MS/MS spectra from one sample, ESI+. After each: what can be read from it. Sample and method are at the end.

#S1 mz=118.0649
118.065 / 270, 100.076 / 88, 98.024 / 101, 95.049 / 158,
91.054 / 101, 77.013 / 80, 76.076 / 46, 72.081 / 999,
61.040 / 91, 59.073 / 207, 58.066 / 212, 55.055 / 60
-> Ion formula probably C8H8N+. Retention time: 230 s.

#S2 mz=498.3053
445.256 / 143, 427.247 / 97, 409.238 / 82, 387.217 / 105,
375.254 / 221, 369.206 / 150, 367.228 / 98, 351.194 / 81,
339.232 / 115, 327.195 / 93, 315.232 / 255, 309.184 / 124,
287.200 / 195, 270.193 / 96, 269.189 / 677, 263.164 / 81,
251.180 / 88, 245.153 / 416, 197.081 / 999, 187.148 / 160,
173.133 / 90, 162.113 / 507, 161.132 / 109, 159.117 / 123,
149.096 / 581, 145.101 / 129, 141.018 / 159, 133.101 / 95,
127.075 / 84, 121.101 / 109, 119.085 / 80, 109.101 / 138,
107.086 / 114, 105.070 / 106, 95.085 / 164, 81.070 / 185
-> Ion formula probably C26H44NO8+. Retention time: 233 s.
Annotated peaks: 445.256: C26H37O6+; 427.247: C26H35O5+; 409.238: C26H33O4+; 387.217: C23H31O5+; 375.254: C23H35O4+; 369.206: C23H29O4+; 367.228: C24H31O3+; 351.194: C23H27O3+; 339.232: C23H31O2+; 315.232: C21H31O2+; 287.200: C19H27O2+; 269.189: C19H25O+; 263.164: C16H23O3+; 251.180: C19H23+; 245.153: C16H21O2+; 197.081: C10H13O4+; 187.148: C14H19+; 173.133: C13H17+; 162.113: C7H16NO3+; 161.132: C12H17+; 159.117: C12H15+; 149.096: C10H13O+; 145.101: C11H13+; 141.018: C6H5O4+; 133.101: C10H13+; 127.075: C7H11O2+; 121.101: C9H13+; 119.085: C9H11+; 109.101: C8H13+; 107.086: C8H11+; 105.070: C8H9+; 95.085: C7H11+; 81.070: C6H9+

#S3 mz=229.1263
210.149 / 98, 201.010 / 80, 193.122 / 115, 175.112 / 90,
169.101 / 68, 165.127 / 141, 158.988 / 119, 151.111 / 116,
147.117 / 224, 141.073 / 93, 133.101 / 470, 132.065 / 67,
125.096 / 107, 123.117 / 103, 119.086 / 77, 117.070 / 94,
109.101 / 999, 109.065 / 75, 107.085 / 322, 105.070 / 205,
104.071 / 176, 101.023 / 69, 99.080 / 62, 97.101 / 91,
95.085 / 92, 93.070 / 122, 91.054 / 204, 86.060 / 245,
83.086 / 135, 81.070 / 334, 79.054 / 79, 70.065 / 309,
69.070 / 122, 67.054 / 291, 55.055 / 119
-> By mass alone: 132.065 C5H10NO3+, 125.096 C8H13O+, 123.117 C9H15+, 109.101 C8H13+, 109.065 C7H9O+, 107.085 C8H11+, 104.071 C4H10NO2+, 99.080 C6H11O+, 97.101 C7H13+, 95.085 C7H11+, 93.070 C7H9+, 86.060 C4H8NO+, 83.086 C6H11+, 81.070 C6H9+, 79.054 C6H7+, 70.065 C4H8N+, 69.070 C5H9+, 67.054 C5H7+, 55.055 C4H7+. Possible markers: 70.065 (proline immonium). Formula: undetermined. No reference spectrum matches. Retention time: 229 s.

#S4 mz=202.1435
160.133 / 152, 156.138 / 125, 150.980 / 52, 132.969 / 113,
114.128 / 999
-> [M+H]+ of C10H19NO3, probably N-Acetylaminooctanoic acid, CCCCCCC(NC(C)=O)C(=O)O. Class: Carboxylic acids and derivatives. Retention time: 230 s.
Chance of each structure for C10H19NO3 [M+H]+: 0.72 N-Acetylaminooctanoic acid, CCCCCCC(NC(C)=O)C(=O)O; 0.28 not listed
Annotated peaks: 160.133: C8H18NO2+; 156.138: C9H18NO+; 114.128: C7H16N+

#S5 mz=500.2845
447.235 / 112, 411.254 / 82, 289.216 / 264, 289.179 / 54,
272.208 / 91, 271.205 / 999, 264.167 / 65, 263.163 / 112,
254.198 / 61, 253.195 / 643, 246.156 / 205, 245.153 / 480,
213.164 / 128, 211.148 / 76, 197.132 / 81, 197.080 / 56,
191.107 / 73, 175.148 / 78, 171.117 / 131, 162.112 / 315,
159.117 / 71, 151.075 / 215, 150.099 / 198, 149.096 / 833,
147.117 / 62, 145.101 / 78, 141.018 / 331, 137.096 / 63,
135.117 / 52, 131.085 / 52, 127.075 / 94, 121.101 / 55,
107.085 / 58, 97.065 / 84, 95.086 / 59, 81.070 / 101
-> Ion formula probably C25H42NO9+. Class: Steroids and steroid derivatives. Retention time: 231 s.
Annotated peaks: 289.216: C19H29O2+; 289.179: C18H25O3+; 271.205: C19H27O+; 263.163: C16H23O3+; 253.195: C19H25+; 245.153: C16H21O2+; 213.164: C16H21+; 211.148: C16H19+; 197.132: C15H17+; 197.080: C10H13O4+; 191.107: C12H15O2+; 175.148: C13H19+; 171.117: C13H15+; 162.112: C7H16NO3+; 159.117: C12H15+; 151.075: C9H11O2+; 149.096: C10H13O+; 147.117: C11H15+; 145.101: C11H13+; 141.018: C6H5O4+; 137.096: C9H13O+; 135.117: C10H15+; 131.085: C10H11+; 127.075: C7H11O2+; 121.101: C9H13+; 107.085: C8H11+; 97.065: C6H9O+; 95.086: C7H11+; 81.070: C6H9+

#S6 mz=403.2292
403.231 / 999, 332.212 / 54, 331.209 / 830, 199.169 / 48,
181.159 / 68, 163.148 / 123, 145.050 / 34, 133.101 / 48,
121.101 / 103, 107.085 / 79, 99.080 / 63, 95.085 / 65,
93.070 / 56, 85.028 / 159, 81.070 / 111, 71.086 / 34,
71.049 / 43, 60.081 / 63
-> Ion formula probably C18H36NaO8+. Retention time: 232 s.
Chance of each structure for C18H36O8 [M+Na]+: 0.20 CCC(C)COCCOCCOCCOCCOCCOCCC(=O)O; 0.06 CCCCCOCCOCCOCCOCCOCCOCCC(=O)O; 0.74 not listed
Annotated peaks: 403.231: precursor; 331.209: C15H32NaO6+; 199.169: C12H23O2+; 181.159: C12H21O+; 163.148: C12H19+; 145.050: C6H9O4+; 133.101: C10H13+; 121.101: C9H13+; 107.085: C8H11+; 99.080: C6H11O+; 95.085: C7H11+; 93.070: C7H9+; 85.028: C4H5O2+; 81.070: C6H9+; 71.086: C5H11+; 71.049: C4H7O+

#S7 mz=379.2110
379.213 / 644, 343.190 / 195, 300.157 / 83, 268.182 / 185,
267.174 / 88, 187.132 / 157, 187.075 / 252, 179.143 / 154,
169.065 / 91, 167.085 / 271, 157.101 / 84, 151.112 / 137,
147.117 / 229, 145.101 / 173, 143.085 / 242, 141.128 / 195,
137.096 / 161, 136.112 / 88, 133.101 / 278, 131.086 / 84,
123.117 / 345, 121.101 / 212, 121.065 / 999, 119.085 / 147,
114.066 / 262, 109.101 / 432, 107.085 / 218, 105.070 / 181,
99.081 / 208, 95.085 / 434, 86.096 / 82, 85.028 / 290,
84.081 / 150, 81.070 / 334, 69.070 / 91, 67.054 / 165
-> Precursor loses 2 H2O to 343.190. By mass alone: 157.101 C12H13+, 151.112 C10H15O+, 147.117 C11H15+, 145.101 C11H13+, 143.085 C11H11+, 141.128 C9H17O+, 136.112 C9H14N+, 133.101 C10H13+, 131.086 C10H11+, 123.117 C9H15+, 121.101 C9H13+, 121.065 C8H9O+, 119.085 C9H11+, 109.101 C8H13+, 107.085 C8H11+, 105.070 C8H9+, 99.081 C6H11O+, 95.085 C7H11+, 86.096 C5H12N+, 85.028 C4H5O2+, 84.081 C5H10N+, 81.070 C6H9+, 69.070 C5H9+, 67.054 C5H7+. Possible markers: 84.081 (lysine or pipecolate immonium). Formula: undetermined. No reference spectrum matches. Retention time: 228 s.

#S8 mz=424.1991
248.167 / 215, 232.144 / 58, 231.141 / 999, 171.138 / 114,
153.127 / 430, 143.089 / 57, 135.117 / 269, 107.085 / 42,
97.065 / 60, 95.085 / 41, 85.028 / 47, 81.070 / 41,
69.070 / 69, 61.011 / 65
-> Precursor loses C6H8O6 to 248.167. Formula candidates: C18H34NO8S+ 0.75. If right, neutral C18H30O8S, [M+NH4]+. Under C18H34NO8S+: assigned ions: 248.167 C12H26NO2S+, 231.141 C12H23O2S+, 171.138 C10H19O2+, 153.127 C10H17O+, 143.089 C8H15S+, 135.117 C10H15+, 107.085 C8H11+, 97.065 C6H9O+, 95.085 C7H11+, 85.028 C4H5O2+, 81.070 C6H9+, 69.070 C5H9+, 61.011 C2H5S+. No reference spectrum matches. Retention time: 230 s.

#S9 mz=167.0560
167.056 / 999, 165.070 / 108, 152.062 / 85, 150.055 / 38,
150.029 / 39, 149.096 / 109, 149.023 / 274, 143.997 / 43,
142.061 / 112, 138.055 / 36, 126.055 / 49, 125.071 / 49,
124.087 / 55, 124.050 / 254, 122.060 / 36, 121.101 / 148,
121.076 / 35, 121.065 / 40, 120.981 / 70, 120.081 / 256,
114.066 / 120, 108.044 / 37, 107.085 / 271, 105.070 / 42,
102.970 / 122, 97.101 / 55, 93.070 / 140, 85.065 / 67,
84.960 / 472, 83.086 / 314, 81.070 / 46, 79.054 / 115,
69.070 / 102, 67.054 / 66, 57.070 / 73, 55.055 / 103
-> Ion formula probably C6H7N4O2+. This scan alone may not settle the call. Retention time: 228 s.

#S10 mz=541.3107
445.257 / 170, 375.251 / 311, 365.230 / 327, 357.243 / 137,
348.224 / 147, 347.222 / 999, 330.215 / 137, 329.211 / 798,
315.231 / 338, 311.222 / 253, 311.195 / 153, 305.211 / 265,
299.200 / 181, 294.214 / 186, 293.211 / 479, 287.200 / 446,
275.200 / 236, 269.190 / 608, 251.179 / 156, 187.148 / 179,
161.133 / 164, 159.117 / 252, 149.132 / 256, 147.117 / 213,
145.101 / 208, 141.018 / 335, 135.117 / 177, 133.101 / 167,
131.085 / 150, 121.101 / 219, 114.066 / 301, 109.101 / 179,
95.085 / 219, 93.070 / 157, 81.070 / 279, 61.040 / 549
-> Ion formula probably C27H45N2O9+. Another ion of the same compound would help confirm this. Retention time: 234 s.
Annotated peaks: 445.257: C26H37O6+; 375.251: C23H35O4+; 365.230: C21H33O5+; 357.243: C23H33O3+; 347.222: C21H31O4+; 329.211: C21H29O3+; 315.231: C21H31O2+; 311.222: C18H31O4+; 311.195: C16H27N2O4+; 305.211: C19H29O3+; 299.200: C20H27O2+; 293.211: C18H29O3+; 287.200: C19H27O2+; 275.200: C18H27O2+; 269.190: C19H25O+; 251.179: C19H23+; 187.148: C14H19+; 161.133: C12H17+; 159.117: C12H15+; 149.132: C11H17+; 147.117: C11H15+; 145.101: C11H13+; 141.018: C6H5O4+; 135.117: C10H15+; 133.101: C10H13+; 131.085: C10H11+; 121.101: C9H13+; 109.101: C8H13+; 95.085: C7H11+; 93.070: C7H9+; 81.070: C6H9+

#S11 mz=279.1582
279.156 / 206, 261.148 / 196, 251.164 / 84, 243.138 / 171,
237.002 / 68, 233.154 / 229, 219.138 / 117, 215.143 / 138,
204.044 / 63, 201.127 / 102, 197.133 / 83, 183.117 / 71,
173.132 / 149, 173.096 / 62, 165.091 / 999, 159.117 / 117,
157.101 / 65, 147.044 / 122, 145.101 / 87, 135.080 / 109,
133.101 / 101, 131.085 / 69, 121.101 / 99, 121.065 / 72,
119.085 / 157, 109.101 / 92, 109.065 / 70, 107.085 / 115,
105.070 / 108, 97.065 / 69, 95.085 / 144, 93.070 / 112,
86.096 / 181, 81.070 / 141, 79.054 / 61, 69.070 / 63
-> Precursor loses H2O to 261.148, 2 H2O to 243.138, CH2O2 to 233.154, CH2O2 + H2O to 215.143. By mass alone: 173.132 C13H17+, 159.117 C12H15+, 157.101 C12H13+, 145.101 C11H13+, 135.080 C9H11O+, 133.101 C10H13+, 131.085 C10H11+, 121.101 C9H13+, 121.065 C8H9O+, 119.085 C9H11+, 109.101 C8H13+, 107.085 C8H11+, 105.070 C8H9+, 97.065 C6H9O+, 95.085 C7H11+, 93.070 C7H9+, 86.096 C5H12N+, 81.070 C6H9+, 79.054 C6H7+, 69.070 C5H9+. Possible markers: 86.096 (leucine or isoleucine immonium). Formula: undetermined. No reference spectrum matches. Retention time: 229 s.

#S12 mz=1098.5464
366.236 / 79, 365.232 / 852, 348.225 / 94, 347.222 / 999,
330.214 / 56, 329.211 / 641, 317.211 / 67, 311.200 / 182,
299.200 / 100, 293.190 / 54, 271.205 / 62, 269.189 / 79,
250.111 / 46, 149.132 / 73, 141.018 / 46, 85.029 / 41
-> Ion formula probably C54H84NO22+. Another ion of the same compound would help confirm this. Retention time: 230 s.
Annotated peaks: 365.232: C21H33O5+; 347.222: C21H31O4+; 329.211: C21H29O3+; 317.211: C20H29O3+; 311.200: C21H27O2+; 299.200: C20H27O2+; 293.190: C21H25O+; 271.205: C19H27O+; 269.189: C19H25O+; 149.132: C11H17+; 141.018: C6H5O4+; 85.029: C4H5O2+

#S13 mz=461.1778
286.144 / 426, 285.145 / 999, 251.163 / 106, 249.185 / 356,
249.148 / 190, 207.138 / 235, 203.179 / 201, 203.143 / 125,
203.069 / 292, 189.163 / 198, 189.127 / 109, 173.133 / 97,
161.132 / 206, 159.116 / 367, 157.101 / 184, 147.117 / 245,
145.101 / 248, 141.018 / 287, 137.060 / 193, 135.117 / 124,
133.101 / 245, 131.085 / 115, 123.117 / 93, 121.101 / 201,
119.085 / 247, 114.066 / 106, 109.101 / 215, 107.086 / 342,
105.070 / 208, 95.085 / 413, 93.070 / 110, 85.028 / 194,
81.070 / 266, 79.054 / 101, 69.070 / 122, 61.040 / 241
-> Ion formula probably C22H30NaO9+. Retention time: 233 s.
Annotated peaks: 285.145: C16H22NaO3+; 251.163: C15H23O3+; 249.185: C16H25O2+; 249.148: C15H21O3+; 207.138: C13H19O2+; 203.179: C15H23+; 203.143: C14H19O+; 203.069: C12H11O3+; 189.163: C14H21+; 189.127: C13H17O+; 173.133: C13H17+; 161.132: C12H17+; 159.116: C12H15+; 157.101: C12H13+; 147.117: C11H15+; 145.101: C11H13+; 141.018: C6H5O4+; 137.060: C8H9O2+; 135.117: C10H15+; 133.101: C10H13+; 131.085: C10H11+; 123.117: C9H15+; 121.101: C9H13+; 119.085: C9H11+; 109.101: C8H13+; 107.086: C8H11+; 105.070: C8H9+; 95.085: C7H11+; 93.070: C7H9+; 85.028: C4H5O2+; 81.070: C6H9+; 79.054: C6H7+; 69.070: C5H9+

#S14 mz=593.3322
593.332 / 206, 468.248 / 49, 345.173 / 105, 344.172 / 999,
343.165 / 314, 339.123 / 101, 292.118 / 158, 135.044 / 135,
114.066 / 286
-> Ion formula probably C33H45N4O6+. Class: Tetrapyrroles and derivatives. This scan alone may not settle the call. Retention time: 233 s.
Chance of each structure for C33H44N4O6 [M+H]+: 0.11 CCC1=C(C)C(Cc2[nH]c(C=C3N=C(CC4NC(=O)C(C)C4CC)C(C)=C3CCC(=O)O)c(CCC(=O)O)c2C)NC1=O (in silico); 0.89 not listed
Annotated peaks: 593.332: precursor; 468.248: C26H34N3O5+; 344.172: C19H24N2O4+•; 343.165: C19H23N2O4+; 339.123: C20H19O5+; 292.118: C15H18NO5+; 135.044: C8H7O2+; 114.066: C4H8N3O+

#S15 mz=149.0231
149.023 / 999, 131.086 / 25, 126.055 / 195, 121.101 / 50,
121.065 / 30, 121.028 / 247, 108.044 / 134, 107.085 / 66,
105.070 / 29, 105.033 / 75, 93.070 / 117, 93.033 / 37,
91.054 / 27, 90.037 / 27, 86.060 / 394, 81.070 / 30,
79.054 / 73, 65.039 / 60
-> The ion is C8H5O3+. This scan alone may not settle the call. Retention time: 228 s.

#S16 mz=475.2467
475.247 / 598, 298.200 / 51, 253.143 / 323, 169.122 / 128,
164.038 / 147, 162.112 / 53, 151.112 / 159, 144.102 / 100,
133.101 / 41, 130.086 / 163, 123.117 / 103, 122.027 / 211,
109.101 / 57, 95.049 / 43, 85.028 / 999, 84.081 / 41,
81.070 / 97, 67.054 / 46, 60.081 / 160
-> Likely formula C22H38N2O7S ([M+H]+, ion C22H39N2O7S+). Retention time: 227 s.
Chance of each structure for C22H38N2O7S [M+H]+: 0.15 CCCCCC=CC(CC(=O)OC(CC(=O)[O-])C[N+](C)(C)C)SCC(NC(C)=O)C(=O)O (in silico); 0.85 not listed
Annotated peaks: 475.247: precursor; 298.200: C16H28NO4+; 253.143: C14H21O4+; 169.122: C10H17O2+; 164.038: C5H10NO3S+; 162.112: C7H16NO3+; 151.112: C10H15O+; 144.102: C7H14NO2+; 133.101: C10H13+; 130.086: C6H12NO2+; 123.117: C9H15+; 122.027: C3H8NO2S+; 109.101: C8H13+; 95.049: C6H7O+; 85.028: C4H5O2+; 84.081: C5H10N+; 81.070: C6H9+; 67.054: C5H7+; 60.081: C3H10N+

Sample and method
Species: Homo sapiens
Instrument: Q Exactive
Clinical group: no diabetes, overweight
Method: C18 RP-UHPLC, positive mode, Q Exactive
Material: urine
Dataset: IIN - Seed Urine Data
MassIVE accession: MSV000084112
